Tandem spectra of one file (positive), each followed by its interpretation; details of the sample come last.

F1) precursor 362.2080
57.0703, 17 <C4H9+>; 70.0654, 100 <C4H8N+>; 72.0810, 49 <C4H10N+>; 84.0810, 19 <C5H10N+>; 86.0965, 40 <C5H12N+>; 116.0704, 23 <C5H10NO2+>; 120.0807, 46 <C8H10N+>; 149.0231, 14 <C8H5O3+>; 150.0913, 14 <C9H12NO+>; 169.1338, 29 <C9H17N2O+>; 186.1125, 24 <C9H16NO3+>; 188.0704, 17 <C11H10NO2+>; 197.1292, 22 <C10H17N2O2+>; 247.1443, 15 <C14H19N2O2+>; 263.1383, 39 <C14H19N2O3+>; 309.1797, 57 <C16H25N2O4+>; 327.0854, 15; 345.2013, 14.
Call: Tentative composition C19H28N3O4+. This scan alone may not settle the call. Confidence 0.72. Observed at 2.2 min.

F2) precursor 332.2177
60.0447, 5 <C2H6NO+>; 86.0964, 31 <C5H12N+>; 87.0553, 7 <C3H7N2O+>; 128.1068, 7 <C7H14NO+>; 149.0596, 15 <C9H9O2+>; 173.1283, 100 <C8H17N2O2+>; 174.1323, 8; 201.1229, 19 <C9H17N2O3+>.
Call: [M+H]+ of C15H29N3O5; a weak lead is Ser-Ile-Leu, CCC(C)C(NC(=O)C(N)CO)C(=O)NC(CC(C)C)C(=O)O or something close to it. Likely class: Carboxylic acids and derivatives. Confidence 0.51. Observed at 2.2 min.
Ranked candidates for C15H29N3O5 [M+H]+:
- Ser-Ile-Ile, CCC(C)C(NC(=O)C(NC(=O)C(N)CO)C(C)CC)C(=O)O (0.16)
- Ser-Ile-Leu, CCC(C)C(NC(=O)C(N)CO)C(=O)NC(CC(C)C)C(=O)O (0.10)
- Ser-Leu-Leu, CC(C)CC(NC(=O)C(CC(C)C)NC(=O)C(N)CO)C(=O)O (0.04)
- Ser-Leu-Ile, CCC(C)C(NC(=O)C(CC(C)C)NC(=O)C(N)CO)C(=O)O (0.04)
- not listed (0.66)

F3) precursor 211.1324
69.0702, 14 <C5H9+ from *CC=CCC>; 80.9479, 9; 81.0699, 9 <C6H9+>; 88.9525, 9; 93.0699, 12 <C7H9+>; 105.0334, 12 <C7H5O+>; 105.0697, 12 <C8H9+>; 131.0856, 9 <C10H11+>; 133.1010, 100 <C10H13+>; 134.1044, 13; 147.1165, 25 <C11H15+>; 149.0600, 20 <C9H9O2+>; 151.1116, 70 <C10H15O+ from *C1CCC(=O)C1CC=CCC>; 155.0700, 22 <C8H11O3+ from *CC1C(=O)CCC1CC(=O)O>; 168.0766, 11; 175.1120, 15 <C12H15O+>; 193.1225, 31 <C12H17O2+>; 211.1298, 20.
Call: Likely Jasmonic acid, CCC=CCC1C(=O)CCC1CC(=O)O (C12H18O3, [M+H]+). Confidence 0.81. Observed at 2.3 min.
Ranked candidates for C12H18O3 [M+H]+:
- Jasmonic acid, CCC=CCC1C(=O)CCC1CC(=O)O (0.81)
- not listed (0.19)

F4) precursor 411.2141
70.0654, 25 <C4H8N+>; 72.0810, 11 <C4H10N+>; 84.0443, 5 <C4H6NO+>; 84.0809, 6 <C5H10N+>; 86.0965, 65 <C5H12N+>; 104.0529, 5; 120.0806, 32 <C8H10N+>; 129.1019, 5 <C6H13N2O+>; 164.1069, 42 <C10H14NO+>; 166.0867, 6 <C9H12NO2+>; 166.1223, 23 <C10H16NO+>; 182.1171, 11 <C10H16NO2+>; 200.1277, 59 <C10H18NO3+>; 289.1558, 5 <C16H21N2O3+>; 329.1852, 6 <C19H25N2O3+>; 357.1806, 100 <C20H25N2O4+>; 358.1834, 32; 393.2036, 5 <C20H29N2O6+>.
Call: Tentative composition C20H31N2O7+. This scan alone may not settle the call. Confidence 0.80. Observed at 2.3 min.

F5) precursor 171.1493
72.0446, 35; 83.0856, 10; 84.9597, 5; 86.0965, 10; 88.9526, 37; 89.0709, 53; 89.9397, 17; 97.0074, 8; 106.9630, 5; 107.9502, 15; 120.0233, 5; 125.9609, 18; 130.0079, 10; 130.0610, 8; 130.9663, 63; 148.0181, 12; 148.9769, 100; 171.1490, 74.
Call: Tentative composition C9H19N2O+. Some main peaks are unassigned, so the spectrum may be mixed. Observed at 2.3 min.

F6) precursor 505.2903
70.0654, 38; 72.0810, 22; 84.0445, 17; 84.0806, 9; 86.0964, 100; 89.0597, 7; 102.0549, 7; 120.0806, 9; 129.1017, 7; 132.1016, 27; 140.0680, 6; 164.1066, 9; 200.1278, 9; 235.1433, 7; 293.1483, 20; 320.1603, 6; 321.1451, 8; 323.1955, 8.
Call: Fragments with one fitting formula: 120.0806 C8H10N+, 102.0549 C4H8NO2+, 89.0597 C4H9O2+, 86.0964 C5H12N+, 84.0806 C5H10N+, 84.0445 C4H6NO+, 72.0810 C4H10N+, 70.0654 C4H8N+. Often a marker: 86.0964 (leucine or isoleucine immonium), 84.0445 (glutamate or glutamine fragment), 70.0654 (proline immonium); isomers are possible. Ranked ion formulas (unconfirmed): C27H41N2O7+ (97% of fragment height). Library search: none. Observed at 2.3 min.

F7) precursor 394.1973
70.0653, 18 <C4H8N+>; 72.0810, 100 <C4H10N+>; 73.0842, 5; 84.0445, 5 <C4H6NO+>; 86.0965, 49 <C5H12N+>; 102.0549, 12 <C4H8NO2+>; 116.0705, 9 <C5H10NO2+>; 120.0808, 23 <C8H10N+>; 129.1017, 6 <C6H13N2O+>; 136.0755, 17 <C8H10NO+>; 143.1178, 15 <C7H15N2O+>; 164.1069, 5 <C10H14NO+>; 166.0859, 21 <C9H12NO2+>; 201.1231, 58 <C9H17N2O3+>; 229.1179, 36 <C10H17N2O4+>; 277.1179, 10 <C14H17N2O4+>; 282.1414, 6; 341.1520, 15.
Call: [M+H]+ of C19H27N3O6; a weak lead is Val-Glu-Phe, CC(C)C(N)C(=O)NC(CCC(=O)O)C(=O)NC(Cc1ccccc1)C(=O)O or something close to it. Likely class: Carboxylic acids and derivatives. Confidence 0.68. Observed at 2.1 min.
Ranked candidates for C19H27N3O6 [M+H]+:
- Val-Glu-Phe, CC(C)C(N)C(=O)NC(CCC(=O)O)C(=O)NC(Cc1ccccc1)C(=O)O (0.68)
- not listed (0.32)

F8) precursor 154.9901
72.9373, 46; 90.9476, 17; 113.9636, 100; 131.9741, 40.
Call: Reads as inorganic or metal-containing ion. Confidence 0.80. Observed at 2.1 min.

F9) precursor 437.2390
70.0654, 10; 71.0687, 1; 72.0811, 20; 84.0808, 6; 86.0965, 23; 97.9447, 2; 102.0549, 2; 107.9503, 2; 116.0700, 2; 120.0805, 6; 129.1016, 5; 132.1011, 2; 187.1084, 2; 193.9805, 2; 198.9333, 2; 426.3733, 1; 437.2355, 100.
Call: Fragments with one fitting formula: 120.0805 C8H10N+, 116.0700 C5H10NO2+, 102.0549 C4H8NO2+, 86.0965 C5H12N+, 84.0808 C5H10N+, 72.0811 C4H10N+, 70.0654 C4H8N+. Often a marker: 120.0805 (phenylalanine immonium), 86.0965 (leucine or isoleucine immonium), 84.0808 (lysine or pipecolate immonium); isomers are possible. Ranked ion formulas (unconfirmed): C21H33N4O6+ (77% of fragment height). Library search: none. Observed at 2.1 min.

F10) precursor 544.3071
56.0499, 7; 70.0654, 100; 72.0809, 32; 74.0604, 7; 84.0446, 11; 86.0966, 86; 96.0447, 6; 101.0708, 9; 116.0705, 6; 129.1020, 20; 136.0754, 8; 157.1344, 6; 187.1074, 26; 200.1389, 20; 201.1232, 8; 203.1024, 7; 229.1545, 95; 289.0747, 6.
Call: Fragments with one fitting formula: 116.0705 C5H10NO2+, 101.0708 C4H9N2O+, 96.0447 C5H6NO+, 86.0966 C5H12N+, 84.0446 C4H6NO+, 74.0604 C3H8NO+, 72.0809 C4H10N+, 70.0654 C4H8N+, 56.0499 C3H6N+. Often a marker: 86.0966 (leucine or isoleucine immonium), 70.0654 (proline immonium); isomers are possible. No formula scored well. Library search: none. Observed at 2.2 min.

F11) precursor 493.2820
70.0654, 23 <C4H8N+>; 72.0809, 10 <C4H10N+>; 84.0808, 14 <C5H10N+>; 86.0965, 26 <C5H12N+>; 98.0963, 18 <C6H12N+>; 100.0753, 11 <C5H10NO+>; 112.1120, 10 <C7H14N+>; 119.0492, 17 <C8H7O+>; 120.0569, 10 <C8H8O+•>; 120.0806, 10 <C8H10N+>; 129.1383, 12 <C7H17N2+>; 155.1177, 32 <C8H15N2O+>; 214.1915, 8 <C11H24N3O+>; 229.2014, 12 <C11H25N4O+>; 251.0694, 23 <C16H11O3+>; 265.0854, 49 <C17H13O3+>; 464.2560, 8 <C27H34N3O4+>; 493.2810, 100 <C28H37N4O4+ precursor>.
Call: [M+H]+ of C28H36N4O4; a weak lead is O=C1C2c3cc(ccc3OC2c2ccc(O)cc2)C2CC(O)=NCCCN1CCCCNCCCN2 or something close to it. Confidence 0.51. Observed at 2.2 min.
Ranked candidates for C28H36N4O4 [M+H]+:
- O=C1C2c3cc(ccc3OC2c2ccc(O)cc2)C2CC(O)=NCCCN1CCCCNCCCN2 (0.35)
- O=C1CC2NCCCNCCCCN(CCCN1)C(=O)C=Cc1ccc(O)c(c1)Oc1ccc2cc1 (0.12)
- O=C1CC2NCCCNCCCCN(CCCN1)C(=O)C1c3c(cccc32)OC1c1ccc(O)cc1 (0.11)
- O=C1CC2NCCCCNCCCN(CCCN1)C(=O)C1c3cc2ccc3OC1c1ccc(O)cc1 (0.06)
- not listed (0.36)

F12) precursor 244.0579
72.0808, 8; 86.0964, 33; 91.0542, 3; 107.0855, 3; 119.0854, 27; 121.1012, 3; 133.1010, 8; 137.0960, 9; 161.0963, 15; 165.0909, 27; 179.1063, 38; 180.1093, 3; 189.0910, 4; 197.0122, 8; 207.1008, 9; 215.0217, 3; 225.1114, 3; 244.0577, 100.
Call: Tentative composition C11H11NNaO4+. This ion alone may not settle the call. Observed at 2.3 min.

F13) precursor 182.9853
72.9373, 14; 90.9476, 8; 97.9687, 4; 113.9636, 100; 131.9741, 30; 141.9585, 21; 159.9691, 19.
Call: Reads as inorganic or metal-containing ion. Confidence 0.80. Observed at 2.2 min.

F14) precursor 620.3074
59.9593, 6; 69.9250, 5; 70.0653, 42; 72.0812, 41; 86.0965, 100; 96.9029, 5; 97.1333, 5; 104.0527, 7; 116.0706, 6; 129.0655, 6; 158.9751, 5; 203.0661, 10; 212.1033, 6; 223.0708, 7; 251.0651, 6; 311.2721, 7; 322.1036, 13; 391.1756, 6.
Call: Fragments with one fitting formula: 129.0655 C5H9N2O2+, 116.0706 C5H10NO2+, 86.0965 C5H12N+, 72.0812 C4H10N+, 70.0653 C4H8N+. Often a marker: 86.0965 (leucine or isoleucine immonium), 70.0653 (proline immonium); isomers are possible. No formula scored well. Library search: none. Observed at 2.3 min.

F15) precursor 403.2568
70.0654, 20 <C4H8N+>; 72.0810, 19 <C4H10N+>; 74.0602, 7 <C3H8NO+>; 84.0444, 6 <C4H6NO+>; 84.0809, 7 <C5H10N+>; 86.0964, 81 <C5H12N+>; 101.0707, 11 <C4H9N2O+>; 120.0806, 14 <C8H10N+>; 129.1021, 6 <C6H13N2O+>; 132.1019, 11 <C6H14NO2+>; 142.1228, 5 <C8H16NO+>; 143.1177, 13 <C7H15N2O+>; 173.1288, 12 <C8H17N2O2+>; 187.1439, 100 <C9H19N2O2+>; 188.1468, 12; 189.1229, 5 <C8H17N2O3+>; 215.1380, 20 <C10H19N2O3+>; 232.9290, 5.
Call: C18H35N4O6+; most likely C18H34N4O6 as [M+H]+. No structure assigned. Confidence 0.89. Observed at 2.3 min.

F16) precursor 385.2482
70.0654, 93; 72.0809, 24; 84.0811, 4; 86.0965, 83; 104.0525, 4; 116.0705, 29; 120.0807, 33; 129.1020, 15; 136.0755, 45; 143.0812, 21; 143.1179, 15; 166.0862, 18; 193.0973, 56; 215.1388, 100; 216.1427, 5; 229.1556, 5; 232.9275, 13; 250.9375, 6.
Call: Ranked ion formulas (unconfirmed): C23H33N2O3+ (85% of fragment height). If right, neutral C23H32N2O3, [M+H]+. Assuming C23H33N2O3+: peaks explained: 229.1556 C11H21N2O3+, 215.1388 C10H19N2O3+, 193.0973 C10H13N2O2+, 166.0862 C9H12NO2+, 143.1179 C7H15N2O+, 143.0812 C6H11N2O2+, 136.0755 C8H10NO+, 129.1020 C6H13N2O+, 120.0807 C8H10N+, 116.0705 C5H10NO2+, 86.0965 C5H12N+, 84.0811 C5H10N+, 72.0809 C4H10N+, 70.0654 C4H8N+. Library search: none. Observed at 2.2 min.

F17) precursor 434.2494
70.0654, 24 <C4H8N+>; 72.0810, 12 <C4H10N+>; 86.0965, 47 <C5H12N+>; 108.0442, 8 <C6H6NO+>; 120.0807, 10 <C8H10N+>; 129.1019, 5 <C6H13N2O+>; 132.1013, 7 <C6H14NO2+>; 143.1180, 9 <C7H15N2O+>; 144.0655, 8 <C6H10NO3+>; 153.0652, 9 <C7H9N2O2+>; 164.1070, 8 <C10H14NO+>; 200.1279, 9 <C10H18NO3+>; 221.1284, 100 <C12H17N2O2+>; 222.1317, 13; 239.1388, 12 <C12H19N2O3+>; 249.1228, 26; 267.1335, 27; 380.2189, 22 <C19H30N3O5+>.
Call: Tentative composition C19H36N3O8+. This ion alone may not settle the call. Confidence 0.51. Observed at 2.2 min.

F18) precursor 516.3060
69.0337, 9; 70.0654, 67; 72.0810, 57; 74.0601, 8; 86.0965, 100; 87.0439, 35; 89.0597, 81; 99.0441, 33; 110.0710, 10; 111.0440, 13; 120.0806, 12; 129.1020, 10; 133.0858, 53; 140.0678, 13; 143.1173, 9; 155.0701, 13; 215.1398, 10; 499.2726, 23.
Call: Fragments with one fitting formula: 133.0858 C6H13O3+, 120.0806 C8H10N+, 111.0440 C6H7O2+, 110.0710 C5H8N3+, 99.0441 C5H7O2+, 89.0597 C4H9O2+, 87.0439 C4H7O2+, 86.0965 C5H12N+, 74.0601 C3H8NO+, 72.0810 C4H10N+, 70.0654 C4H8N+, 69.0337 C4H5O+. Often a marker: 133.0858 (polyethylene glycol unit), 89.0597 (polyethylene glycol unit), 86.0965 (leucine or isoleucine immonium); isomers are possible. Ranked ion formulas (unconfirmed): C28H42N3O6+ (88% of fragment height). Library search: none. Observed at 2.2 min.

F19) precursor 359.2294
70.0653, 8 <C4H8N+>; 86.0965, 82 <C5H12N+>; 87.0997, 4; 132.1017, 7 <C6H14NO2+>; 141.1021, 14 <C7H13N2O+>; 155.1178, 21 <C8H15N2O+>; 183.1128, 19 <C9H15N2O2+>; 200.1391, 100 <C9H18N3O2+>; 201.1229, 5 <C9H17N2O3+>; 201.1425, 11; 228.1342, 22 <C10H18N3O3+>.
Call: [M+H]+ of C16H30N4O5; a weak lead is Asn-Leu-Ile, CCC(C)C(NC(=O)C(CC(C)C)NC(=O)C(N)CC(N)=O)C(=O)O or something close to it. Confidence 0.52. Observed at 2.2 min.

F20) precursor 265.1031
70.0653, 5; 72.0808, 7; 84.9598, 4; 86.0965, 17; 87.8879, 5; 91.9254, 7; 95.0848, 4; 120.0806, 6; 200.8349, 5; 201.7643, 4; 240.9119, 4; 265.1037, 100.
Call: Fragments with one fitting formula: 95.0848 C7H11+, 72.0808 C4H10N+, 70.0653 C4H8N+. Often a marker: 70.0653 (proline immonium); isomers are possible. No formula scored well. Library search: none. Observed at 2.3 min.

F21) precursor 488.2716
70.0654, 23 <C4H8N+>; 72.0810, 17 <C4H10N+>; 84.0447, 4 <C4H6NO+>; 84.0809, 8 <C5H10N+>; 86.0964, 100 <C5H12N+>; 129.1019, 5 <C6H13N2O+>; 136.0754, 4 <C8H10NO+>; 143.1175, 8 <C7H15N2O+>; 157.1333, 5 <C8H17N2O+>; 173.0555, 37 <C6H9N2O4+>; 199.0719, 9 <C8H11N2O4+>; 244.0922, 52 <C9H14N3O5+>; 245.1858, 11 <C12H25N2O3+>; 329.1810, 5 <C14H25N4O5+>; 357.1763, 5 <C15H25N4O6+>.
Call: Tentative composition C21H38N5O8+. Confidence 0.61. Observed at 2.3 min.

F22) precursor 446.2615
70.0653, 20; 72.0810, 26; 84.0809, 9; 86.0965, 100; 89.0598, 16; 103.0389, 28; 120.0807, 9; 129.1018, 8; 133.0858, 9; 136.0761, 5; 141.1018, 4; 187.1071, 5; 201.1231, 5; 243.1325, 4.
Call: Fragments with one fitting formula: 120.0807 C8H10N+, 103.0389 C4H7O3+, 89.0598 C4H9O2+, 86.0965 C5H12N+, 84.0809 C5H10N+, 72.0810 C4H10N+, 70.0653 C4H8N+. Often a marker: 89.0598 (polyethylene glycol unit), 86.0965 (leucine or isoleucine immonium), 70.0653 (proline immonium); isomers are possible. No formula scored well. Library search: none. Observed at 2.2 min.

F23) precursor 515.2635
56.0497, 7 <C3H6N+>; 70.0655, 64 <C4H8N+>; 72.0811, 65 <C4H10N+>; 84.0808, 11 <C5H10N+>; 86.0966, 89 <C5H12N+>; 110.0709, 9 <C5H8N3+>; 116.0701, 8 <C5H10NO2+>; 120.0809, 13 <C8H10N+>; 129.1022, 12 <C6H13N2O+>; 132.1018, 7 <C6H14NO2+>; 140.0682, 12 <C5H11NNaO2+>; 143.1183, 7 <C7H15N2O+>; 201.1218, 6 <C7H18N2NaO3+>; 229.1544, 13 <C11H21N2O3+>; 390.2083, 8; 507.0731, 7; 515.2631, 100 <C28H36N4NaO4+ precursor>.
Call: C28H36N4NaO4+; most likely C28H36N4O4 as [M+Na]+. No structure assigned. This ion alone may not settle the call. Confidence 0.78. Observed at 2.2 min.

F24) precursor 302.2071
75.0555, 11 <C2H7N2O+>; 86.0965, 81 <C5H12N+>; 87.0997, 5; 132.1018, 13 <C6H14NO2+>; 143.1178, 100 <C7H15N2O+>; 144.1215, 9; 171.1127, 24 <C8H15N2O2+>; 189.1234, 5 <C8H17N2O3+>.
Call: [M+H]+ of C14H27N3O4; a weak lead is Gly-Leu-Ile, CCC(C)C(NC(=O)C(CC(C)C)NC(=O)CN)C(=O)O or something close to it. Confidence 0.50. Observed at 2.2 min.
Ranked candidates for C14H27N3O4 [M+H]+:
- Gly-Ile-Ile, CCC(C)C(NC(=O)C(NC(=O)CN)C(C)CC)C(=O)O (0.17)
- Gly-Leu-Ile, CCC(C)C(NC(=O)C(CC(C)C)NC(=O)CN)C(=O)O (0.05)
- Gly-Ile-Leu, CCC(C)C(NC(=O)CN)C(=O)NC(CC(C)C)C(=O)O (0.04)
- not listed (0.74)

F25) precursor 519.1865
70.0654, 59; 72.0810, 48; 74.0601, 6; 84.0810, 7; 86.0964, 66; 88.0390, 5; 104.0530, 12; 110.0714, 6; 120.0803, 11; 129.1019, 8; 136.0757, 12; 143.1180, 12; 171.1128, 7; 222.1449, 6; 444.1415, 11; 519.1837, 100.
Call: Fragments with one fitting formula: 171.1128 C8H15N2O2+, 143.1180 C7H15N2O+, 136.0757 C8H10NO+, 120.0803 C8H10N+, 88.0390 C3H6NO2+, 86.0964 C5H12N+, 84.0810 C5H10N+, 74.0601 C3H8NO+, 72.0810 C4H10N+, 70.0654 C4H8N+. Often a marker: 136.0757 (tyrosine immonium), 120.0803 (phenylalanine immonium), 86.0964 (leucine or isoleucine immonium); isomers are possible. No formula scored well. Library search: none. Observed at 2.1 min.

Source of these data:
Species: Mus musculus
Mass spectrometer: Q Exactive
Sample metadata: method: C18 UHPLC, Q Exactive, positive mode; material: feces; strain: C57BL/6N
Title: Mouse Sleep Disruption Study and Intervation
Keywords: Sleep Disruption
